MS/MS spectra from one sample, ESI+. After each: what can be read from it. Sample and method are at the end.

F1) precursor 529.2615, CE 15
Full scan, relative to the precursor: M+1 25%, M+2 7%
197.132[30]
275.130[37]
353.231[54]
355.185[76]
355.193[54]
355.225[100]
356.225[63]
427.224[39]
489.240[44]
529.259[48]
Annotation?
Neutral losses: C6H8O6 to 353.231. Observed at 6.6 min.

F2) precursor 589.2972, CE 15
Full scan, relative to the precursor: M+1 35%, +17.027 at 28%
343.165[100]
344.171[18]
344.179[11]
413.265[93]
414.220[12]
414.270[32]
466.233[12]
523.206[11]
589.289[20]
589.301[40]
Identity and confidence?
Best ion formula, uncertain: C30H46NaO10+. Another ion of the same compound would help confirm this. Observed at 6.6 min.

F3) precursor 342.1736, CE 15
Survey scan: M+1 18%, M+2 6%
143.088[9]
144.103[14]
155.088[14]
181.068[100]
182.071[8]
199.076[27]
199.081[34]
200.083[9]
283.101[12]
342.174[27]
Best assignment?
Ion C17H28NO4S+, likely [M+H]+ of C17H27NO4S; structure open. This scan alone may not settle the call. Estimated probability 0.83. Observed at 6.7 min.
Structure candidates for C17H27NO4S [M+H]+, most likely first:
  CCCCCc1ccc(C(=O)OC(CC(=O)[O-])C[N+](C)(C)C)s1 (in silico): 0.16
  not listed: 0.84
Peaks:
  m/z 342.174 C17H28NO4S+ (precursor)
  m/z 283.101 C14H19O4S+
  m/z 181.068 C10H13OS+
  m/z 155.088 C9H15S+
  m/z 144.103 C7H14NO2+
  m/z 143.088 C8H15S+

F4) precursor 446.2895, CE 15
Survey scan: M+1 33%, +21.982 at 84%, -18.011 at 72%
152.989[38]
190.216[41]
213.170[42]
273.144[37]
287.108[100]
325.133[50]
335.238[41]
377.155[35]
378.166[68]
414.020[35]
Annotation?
Best ion formula, uncertain: C26H40NO5+. This scan alone may not settle the call. Some main peaks are unassigned, so the spectrum may be mixed. Observed at 6.8 min.

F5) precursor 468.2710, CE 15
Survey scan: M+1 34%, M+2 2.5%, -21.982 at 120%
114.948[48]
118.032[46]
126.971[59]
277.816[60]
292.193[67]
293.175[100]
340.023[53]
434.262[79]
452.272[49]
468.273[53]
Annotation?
Best ion formula, uncertain: C26H39NNaO5+. Another ion of the same compound would help confirm this. Some main peaks are unassigned, so the spectrum may be mixed. Observed at 6.8 min.

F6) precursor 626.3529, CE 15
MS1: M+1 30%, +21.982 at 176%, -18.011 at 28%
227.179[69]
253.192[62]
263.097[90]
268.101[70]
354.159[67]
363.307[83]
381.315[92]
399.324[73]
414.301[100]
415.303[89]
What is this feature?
Best ion formula, uncertain: C32H52NO11+. This scan alone may not settle the call. Estimated probability 0.82. Observed at 6.9 min.
Structure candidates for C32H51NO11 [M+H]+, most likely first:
  Glycochenodeoxycholic acid 3-glucuronide, CC(CCC(=O)NCC(=O)O)C1CCC2C3C(O)CC4CC(OC5OC(C(=O)O)C(O)C(O)C5O)CCC4(C)C3CCC12C: 0.13
  CC(CCC(=O)NCC(=O)O)C1CCC2C3CCC4CC(OC5OC(C(=O)O)C(O)C(O)C5O)CCC4(C)C3CC(O)C12C (in silico): 0.04
  not listed: 0.83
Peaks:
  m/z 414.301 C26H40NO3+
  m/z 399.324 C27H43O2+
  m/z 381.315 C27H41O+
  m/z 363.307 C27H39+
  m/z 268.101 C9H18NO8+
  m/z 227.179 C17H23+

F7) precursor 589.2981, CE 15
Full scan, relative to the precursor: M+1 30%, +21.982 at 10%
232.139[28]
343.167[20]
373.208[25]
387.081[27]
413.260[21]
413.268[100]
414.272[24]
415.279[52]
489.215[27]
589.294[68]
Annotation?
Best ion formula, uncertain: C30H46NaO10+. This scan alone may not settle the call. Observed at 7.1 min.

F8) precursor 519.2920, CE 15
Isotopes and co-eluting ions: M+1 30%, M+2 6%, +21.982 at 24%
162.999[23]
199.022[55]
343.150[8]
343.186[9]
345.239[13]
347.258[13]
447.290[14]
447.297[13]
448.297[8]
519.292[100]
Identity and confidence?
Best ion formula, uncertain: C27H44NaO8+. Estimated probability 0.66. Observed at 7.2 min.
Peaks:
  m/z 519.292 C27H44NaO8+ (precursor)
  m/z 447.297 C23H43O8+
  m/z 345.239 C20H34NaO3+
  m/z 343.186 C19H28NaO4+
  m/z 343.150 C18H24NaO5+
  m/z 199.022 C6H8NaO6+
  m/z 162.999 C6H4NaO4+

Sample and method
Acquired on: Waters SYNAPT G2-S
